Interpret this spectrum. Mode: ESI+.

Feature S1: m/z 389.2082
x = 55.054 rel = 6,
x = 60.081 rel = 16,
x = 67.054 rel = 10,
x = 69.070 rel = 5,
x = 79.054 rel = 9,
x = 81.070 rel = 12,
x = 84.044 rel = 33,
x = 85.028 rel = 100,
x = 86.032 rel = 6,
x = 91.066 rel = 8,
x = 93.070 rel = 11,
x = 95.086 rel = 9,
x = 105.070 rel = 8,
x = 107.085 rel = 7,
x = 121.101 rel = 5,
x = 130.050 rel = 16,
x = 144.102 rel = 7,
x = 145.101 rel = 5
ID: Tentative composition C21H34KO4+. This ion alone may not settle the call. Confidence 0.70. It comes off at 5.9 min.
Fragment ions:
- 55.054: C4H7+
- 67.054: C5H7+
- 69.070: C5H9+
- 79.054: C6H7+
- 81.070: C6H9+
- 85.028: C4H5O2+
- 93.070: C7H9+
- 95.086: C7H11+
- 105.070: C8H9+
- 107.085: C8H11+
- 121.101: C9H13+
- 145.101: C11H13+

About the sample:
Sample origin: Mus musculus
Mass spectrometer: Q Exactive
Sample metadata: material: cecum; extract: 70% methanol; genotype: Baat knockout
Title: BAAT knockout mouse metabolome
MassIVE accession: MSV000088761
